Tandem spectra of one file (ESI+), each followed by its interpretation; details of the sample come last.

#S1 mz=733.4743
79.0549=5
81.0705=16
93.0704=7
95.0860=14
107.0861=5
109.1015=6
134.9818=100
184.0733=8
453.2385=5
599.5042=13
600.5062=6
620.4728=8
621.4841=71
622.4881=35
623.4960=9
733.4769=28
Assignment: Small ions: 109.1015 C8H13+, 95.0860 C7H11+, 93.0704 C7H9+, 81.0705 C6H9+. No confident formula. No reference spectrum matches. Elutes at 408 s.

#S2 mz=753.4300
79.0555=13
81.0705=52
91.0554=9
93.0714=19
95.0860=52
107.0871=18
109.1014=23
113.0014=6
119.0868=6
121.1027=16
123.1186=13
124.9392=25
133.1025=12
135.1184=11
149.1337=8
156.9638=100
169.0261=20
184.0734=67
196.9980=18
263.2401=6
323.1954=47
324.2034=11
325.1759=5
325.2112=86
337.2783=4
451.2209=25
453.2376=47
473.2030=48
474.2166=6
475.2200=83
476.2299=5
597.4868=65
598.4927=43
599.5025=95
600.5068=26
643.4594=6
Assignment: Small ions: 109.1014 C8H13+, 95.0860 C7H11+, 81.0705 C6H9+. No confident formula. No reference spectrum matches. Elutes at 403 s.

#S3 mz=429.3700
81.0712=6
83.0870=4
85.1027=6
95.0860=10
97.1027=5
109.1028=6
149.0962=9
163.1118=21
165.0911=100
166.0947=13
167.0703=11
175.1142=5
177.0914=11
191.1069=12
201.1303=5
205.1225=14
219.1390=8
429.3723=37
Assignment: Small ions: 95.0860 C7H11+. Candidate ion formulas, none certain: C24H49N2O4+, score 0.29. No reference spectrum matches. Elutes at 397 s.

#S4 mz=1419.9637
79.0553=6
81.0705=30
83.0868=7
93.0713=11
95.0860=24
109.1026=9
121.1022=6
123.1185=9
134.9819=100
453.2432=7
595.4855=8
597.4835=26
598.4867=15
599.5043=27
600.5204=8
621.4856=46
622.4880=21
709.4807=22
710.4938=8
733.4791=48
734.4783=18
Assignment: Small ions: 121.1022 C9H13+, 95.0860 C7H11+, 81.0705 C6H9+. No confident formula. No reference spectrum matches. Elutes at 459 s.

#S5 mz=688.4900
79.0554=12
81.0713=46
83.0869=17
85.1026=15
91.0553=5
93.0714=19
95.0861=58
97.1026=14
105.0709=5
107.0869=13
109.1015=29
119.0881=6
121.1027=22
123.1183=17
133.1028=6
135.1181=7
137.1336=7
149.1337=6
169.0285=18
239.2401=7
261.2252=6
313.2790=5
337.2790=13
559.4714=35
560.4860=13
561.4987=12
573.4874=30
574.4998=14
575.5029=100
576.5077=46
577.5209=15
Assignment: The ion is C37H71NO8P+. Elutes at 438 s.

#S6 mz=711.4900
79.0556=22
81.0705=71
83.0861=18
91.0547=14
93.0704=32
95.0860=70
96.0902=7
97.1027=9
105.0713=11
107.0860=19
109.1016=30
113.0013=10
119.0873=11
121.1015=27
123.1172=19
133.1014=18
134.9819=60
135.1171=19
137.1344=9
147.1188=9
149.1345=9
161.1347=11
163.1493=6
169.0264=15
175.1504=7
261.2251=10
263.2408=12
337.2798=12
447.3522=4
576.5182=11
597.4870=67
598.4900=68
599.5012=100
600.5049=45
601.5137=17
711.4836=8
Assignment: Small ions: 163.1493 C12H19+, 135.1171 C10H15+, 133.1014 C10H13+, 123.1172 C9H15+, 121.1015 C9H13+, 109.1016 C8H13+, 107.0860 C8H11+, 95.0860 C7H11+, 93.0704 C7H9+, 91.0547 C7H7+, 83.0861 C6H11+, 81.0705 C6H9+. No confident formula. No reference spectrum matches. Elutes at 415 s.

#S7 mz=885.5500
184.0758=7 "C12H10NO+"
474.2112=6
475.2197=6 "C35H27N2+"
519.2396=11 "C32H31N4O3+"
547.1518=5
547.2336=95 "C33H31N4O4+"
548.2358=38
549.2471=6
579.2589=13
606.2474=14 "C35H34N4O6+•"
607.2547=100 "C35H35N4O6+"
608.2580=48
Assignment: Likely formula C55H72N4O6 ([M+H]+, ion C55H73N4O6+). Likely class: Tetrapyrroles and derivatives. (p = 0.88). Elutes at 453 s.
Chance of each structure for C55H72N4O6 [M+H]+: 0.30 C=CC1=C(C)C2=NC1=CC1=NC(=C(CC)C1=CO)C=c1[nH]c3c(c1C)C(=O)C(C(=O)OC)C=3C1=NC(=C2)C(C)C1CCC(=O)OCC=C(C)CCCC(C)CCCC(C)CCCC(C)C; 0.07 C=CC1=C(C)C2=NC1=CC1=NC(=CC3=NC4=C(C5=NC(=C2)C(C)C5CCC(=O)OCC=C(C)CCCC(C)CCCC(C)CCCC(C)C)C(O)(C(=O)OC)C(=O)C4=C3C)C(CC)=C1C; 0.04 C=CC1=C2C=C3N=C(C=c4[nH]c5c(c4C)C(=O)C(C(=O)OC)C=5C4=NC(=CC(=N2)C1=CO)C(C)C4CCC(=O)OCC=C(C)CCCC(C)CCCC(C)CCCC(C)C)C(CC)=C3C; 0.59 not listed

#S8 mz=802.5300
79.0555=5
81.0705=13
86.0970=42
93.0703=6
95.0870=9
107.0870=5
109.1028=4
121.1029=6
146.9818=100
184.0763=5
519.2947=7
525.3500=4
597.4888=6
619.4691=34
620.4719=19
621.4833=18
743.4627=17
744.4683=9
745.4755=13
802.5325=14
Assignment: Small ions: 93.0703 C7H9+, 86.0970 C5H12N+, 81.0705 C6H9+. No confident formula. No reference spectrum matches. Elutes at 446 s.

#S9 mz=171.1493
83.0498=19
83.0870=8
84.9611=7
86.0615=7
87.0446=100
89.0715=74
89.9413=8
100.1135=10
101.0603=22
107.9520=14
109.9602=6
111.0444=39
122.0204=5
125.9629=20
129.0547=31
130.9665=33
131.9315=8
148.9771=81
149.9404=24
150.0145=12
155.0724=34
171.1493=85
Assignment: Best ion formula, uncertain: C9H19N2O+. This spectrum alone may not be enough to confirm it. Much of the strong signal is not assigned to this ion. Elutes at 540 s.

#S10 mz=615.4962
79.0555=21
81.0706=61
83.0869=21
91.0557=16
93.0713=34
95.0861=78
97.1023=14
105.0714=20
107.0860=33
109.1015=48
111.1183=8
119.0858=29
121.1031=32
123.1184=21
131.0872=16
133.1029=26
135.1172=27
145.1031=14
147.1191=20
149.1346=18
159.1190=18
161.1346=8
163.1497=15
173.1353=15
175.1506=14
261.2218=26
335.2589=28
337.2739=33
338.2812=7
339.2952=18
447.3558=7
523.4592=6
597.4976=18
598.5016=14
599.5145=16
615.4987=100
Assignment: Likely formula C39H66O5 ([M+H]+, ion C39H67O5+). Elutes at 389 s.

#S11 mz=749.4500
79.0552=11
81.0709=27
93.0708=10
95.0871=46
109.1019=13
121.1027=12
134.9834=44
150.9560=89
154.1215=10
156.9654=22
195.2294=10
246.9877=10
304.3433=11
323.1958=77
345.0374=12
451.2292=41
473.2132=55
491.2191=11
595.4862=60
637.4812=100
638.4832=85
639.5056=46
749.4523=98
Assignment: Small ions: 109.1019 C8H13+, 93.0708 C7H9+. No confident formula. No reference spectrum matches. Elutes at 460 s.

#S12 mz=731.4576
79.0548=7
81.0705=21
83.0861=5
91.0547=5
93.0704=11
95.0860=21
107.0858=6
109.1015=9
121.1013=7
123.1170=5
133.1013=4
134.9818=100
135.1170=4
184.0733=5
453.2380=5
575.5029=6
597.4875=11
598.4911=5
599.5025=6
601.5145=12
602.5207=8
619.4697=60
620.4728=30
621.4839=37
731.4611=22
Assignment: Small ions: 123.1170 C9H15+, 121.1013 C9H13+, 109.1015 C8H13+, 107.0858 C8H11+, 95.0860 C7H11+, 93.0704 C7H9+, 81.0705 C6H9+, 79.0548 C6H7+. No confident formula. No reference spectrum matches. Elutes at 385 s.

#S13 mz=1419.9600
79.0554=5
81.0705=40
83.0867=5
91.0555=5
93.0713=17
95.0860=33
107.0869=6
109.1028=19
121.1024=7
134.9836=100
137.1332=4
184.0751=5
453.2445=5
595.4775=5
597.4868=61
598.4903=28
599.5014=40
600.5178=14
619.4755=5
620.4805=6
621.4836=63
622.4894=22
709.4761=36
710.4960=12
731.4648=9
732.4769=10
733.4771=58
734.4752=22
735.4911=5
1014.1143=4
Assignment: Small ions: 95.0860 C7H11+, 81.0705 C6H9+. No confident formula. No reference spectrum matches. Elutes at 427 s.

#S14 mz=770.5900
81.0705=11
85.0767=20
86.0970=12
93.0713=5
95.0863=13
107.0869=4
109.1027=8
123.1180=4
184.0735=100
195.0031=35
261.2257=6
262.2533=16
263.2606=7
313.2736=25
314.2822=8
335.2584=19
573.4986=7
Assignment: Small ions: 95.0863 C7H11+, 86.0970 C5H12N+, 85.0767 C4H9N2+, 81.0705 C6H9+. No confident formula. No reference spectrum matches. Elutes at 412 s.

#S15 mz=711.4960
79.0550=15 "C6H7+"
81.0705=55 "C6H9+"
83.0862=12 "C6H11+"
91.0557=8
93.0705=18 "C7H9+"
95.0860=49 "C7H11+"
97.1027=9
105.0713=9
107.0860=17 "C8H11+"
109.1015=26 "C8H13+"
119.0871=9
121.1015=17 "C9H13+"
123.1171=13 "C9H15+"
133.1028=11
135.1184=9
147.1186=9
161.1346=8
169.0259=15 "C4H10O5P+"
175.1507=6
263.2374=12 "C18H31O+"
337.2750=11 "C21H37O3+"
447.3495=4 "C28H47O4+"
449.2045=8
597.4899=11 "C39H65O4+ (loss of CH7O4P)"
598.5016=8
599.5030=100 "C39H67O4+ (loss of CH5O4P)"
600.5070=53
601.5133=13
Assignment: Likely formula C40H71O8P ([M+H]+, ion C40H72O8P+). Likely class: Glycerophospholipids. (p = 0.90). Elutes at 470 s.
Chance of each structure for C40H71O8P [M+H]+: 0.30 CCCCCC=CCC=CCCCCCCCC(=O)OCC(COP(=O)(O)OC)OC(=O)CCCCCCCC=CCC=CCCCCC; 0.70 not listed

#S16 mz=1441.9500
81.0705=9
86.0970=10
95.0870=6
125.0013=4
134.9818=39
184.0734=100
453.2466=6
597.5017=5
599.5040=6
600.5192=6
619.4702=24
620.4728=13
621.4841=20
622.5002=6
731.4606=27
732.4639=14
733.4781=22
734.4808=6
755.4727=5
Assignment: Small ions: 86.0970 C5H12N+, 81.0705 C6H9+. No confident formula. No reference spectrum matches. Elutes at 404 s.

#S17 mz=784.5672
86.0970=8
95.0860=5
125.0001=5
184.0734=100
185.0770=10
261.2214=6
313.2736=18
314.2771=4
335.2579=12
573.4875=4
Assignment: Small ions: 86.0970 C5H12N+. No confident formula. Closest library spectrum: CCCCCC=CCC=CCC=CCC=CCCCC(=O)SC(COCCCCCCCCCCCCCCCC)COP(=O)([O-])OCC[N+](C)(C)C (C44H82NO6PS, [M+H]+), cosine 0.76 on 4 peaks; too weak to name it. Elutes at 399 s.

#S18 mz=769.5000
81.0704=6 "C6H9+"
85.0767=4
93.0704=4 "C7H9+"
94.0656=5
95.0860=6 "C7H11+"
109.1015=4 "C8H13+"
121.1028=5
184.0734=24 "C9H12O4+•"
195.0030=59 "C3H9NaO6P+"
245.2262=5 "C18H29+"
250.2530=6
262.2529=100
263.2565=10
280.2686=6
328.3212=4
572.5392=19
573.5455=5
590.5500=8
769.5063=4 "C40H75NaO10P+ precursor"
Assignment: Best ion formula, uncertain: C40H75NaO10P+. Likely class: Glycerophospholipids. This scan alone may not settle the call. (p = 0.88). Elutes at 442 s.

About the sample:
Organism: Zea mays
Instrument: Q-Exactive
Method: Q-Exactive LC-MS/MS
Health: healthy
Data set: 3D-Maize I
MassIVE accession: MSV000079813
